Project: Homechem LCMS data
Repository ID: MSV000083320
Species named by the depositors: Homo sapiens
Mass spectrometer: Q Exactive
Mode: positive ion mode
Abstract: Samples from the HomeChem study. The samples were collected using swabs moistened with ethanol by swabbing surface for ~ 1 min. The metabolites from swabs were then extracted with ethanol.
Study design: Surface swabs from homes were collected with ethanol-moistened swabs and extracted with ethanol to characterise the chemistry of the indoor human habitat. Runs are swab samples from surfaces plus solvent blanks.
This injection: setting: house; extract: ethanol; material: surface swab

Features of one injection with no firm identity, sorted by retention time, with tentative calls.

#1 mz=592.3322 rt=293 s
- Abundant: 227.128 [C12H19O4+], 125.096 [C8H13O+], 189.112 [C9H17O4+]
- Less abundant: 97.101 [C7H13+], 399.238 [C21H35O7+ (C7H15NO5 lost)], 387.202 [C19H31O8+], 245.138 [C12H21O5+], 153.091 [C9H13O2+], 143.070 [C7H11O3+], 397.223 [C21H33O7+ (C7H17NO5 lost)], 199.096 [C10H15O4+]
- Low abundance: 83.086 [C6H11+], 539.286 [C28H43O10+ (2 H2O + NH3 lost)], 439.270 [C24H39O7+ (C4H11NO5 lost)]
Assignment: Best ion formula, uncertain: C28H50NO12+.

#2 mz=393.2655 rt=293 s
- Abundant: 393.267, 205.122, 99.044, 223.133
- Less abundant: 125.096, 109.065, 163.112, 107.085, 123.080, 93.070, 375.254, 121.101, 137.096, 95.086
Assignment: Losses from the precursor: H2O to 375.254. Fragments with one fitting formula: 163.112 C11H15O+, 137.096 C9H13O+, 125.096 C8H13O+, 123.080 C8H11O+, 121.101 C9H13+, 109.065 C7H9O+, 107.085 C8H11+, 99.044 C5H7O2+, 95.086 C7H11+, 93.070 C7H9+. No confident formula. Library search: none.

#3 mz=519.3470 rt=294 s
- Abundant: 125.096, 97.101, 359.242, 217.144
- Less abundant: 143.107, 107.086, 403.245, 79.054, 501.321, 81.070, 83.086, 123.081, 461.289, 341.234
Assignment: Fragments with one fitting formula: 143.107 C8H15O2+, 125.096 C8H13O+, 123.081 C8H11O+, 107.086 C8H11+, 97.101 C7H13+, 83.086 C6H11+, 81.070 C6H9+, 79.054 C6H7+. No confident formula. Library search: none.

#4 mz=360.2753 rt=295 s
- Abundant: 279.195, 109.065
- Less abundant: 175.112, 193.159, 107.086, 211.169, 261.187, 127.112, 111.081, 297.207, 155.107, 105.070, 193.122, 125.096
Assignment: Ranked ion formulas (unconfirmed): C19H38NO5+ (90% of fragment height). Under C19H38NO5+: assigned ions: 279.195 C17H27O3+, 211.169 C13H23O2+, 193.159 C13H21O+, 193.122 C12H17O2+, 175.112 C12H15O+, 155.107 C9H15O2+, 127.112 C8H15O+, 125.096 C8H13O+, 111.081 C7H11O+, 109.065 C7H9O+, 107.086 C8H11+, 105.070 C8H9+. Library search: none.

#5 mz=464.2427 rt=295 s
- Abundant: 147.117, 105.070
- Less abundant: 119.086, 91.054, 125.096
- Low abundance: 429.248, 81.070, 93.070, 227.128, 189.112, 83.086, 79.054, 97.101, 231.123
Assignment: Ranked ion formulas (unconfirmed): C28H34NO5+ (93% of fragment height); C20H38N3O7S+ (97% of fragment height). The first would be C28H33NO5 as [M+H]+. Under C28H34NO5+: fragment formulas: 231.123 C11H19O5+, 227.128 C12H19O4+, 189.112 C9H17O4+, 147.117 C11H15+, 125.096 C8H13O+, 119.086 C9H11+, 105.070 C8H9+, 97.101 C7H13+, 93.070 C7H9+, 91.054 C7H7+, 83.086 C6H11+, 81.070 C6H9+, 79.054 C6H7+. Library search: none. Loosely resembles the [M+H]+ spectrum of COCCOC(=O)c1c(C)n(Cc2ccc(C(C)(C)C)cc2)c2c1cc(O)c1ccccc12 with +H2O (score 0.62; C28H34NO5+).

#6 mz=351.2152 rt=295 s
- Abundant: 351.215 [precursor]
- Less abundant: 95.086 [C7H11+], 81.070 [C6H9+], 93.070 [C7H9+], 107.086 [C8H11+], 119.085 [C9H11+], 121.101 [C9H13+], 133.101 [C10H13+], 109.101 [C8H13+], 151.112 [C10H15O+], 161.132 [C12H17+ (C6H15NaO5 lost)], 105.070 [C8H9+], 277.217 [C18H29O2+ (H3NaO3 lost)]
- Low abundance: 147.117 [C11H15+]
Assignment: Best ion formula, uncertain: C18H32NaO5+.

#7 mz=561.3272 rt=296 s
- Abundant: 125.096 [C8H13O+], 189.112 [C9H17O4+], 97.101 [C7H13+], 227.128 [C12H19O4+], 83.086 [C6H11+]
- Less abundant: 175.096 [C8H15O4+], 111.080 [C7H11O+], 213.112 [C11H17O4+], 355.211 [C19H31O6+], 107.086 [C8H11+], 401.217 [C20H33O8+ (C8H16O3 lost)], 525.304 [C28H45O9+ (2 H2O lost)], 373.223 [C19H33O7+ (C9H16O4 lost)], 157.086 [C8H13O3+]
Assignment: Best ion formula, uncertain: C28H49O11+.

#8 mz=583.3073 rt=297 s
- Abundant: 583.307 [precursor]
- Less abundant: 395.203 [C19H32NaO7+ (C9H16O4 lost)], 123.041 [C5H8NaO2+], 211.093 [C9H16NaO4+], 125.096 [C8H13O+]
- Low abundance: 227.127 [C12H19O4+], 409.217, 423.198 [C20H32NaO8+ (C8H16O3 lost)], 107.085 [C8H11+], 97.101 [C7H13+], 83.085 [C6H11+], 183.099 [C8H16NaO3+], 189.111 [C9H17O4+], 111.080 [C7H11O+]
Assignment: Best ion formula, uncertain: C28H48NaO11+.
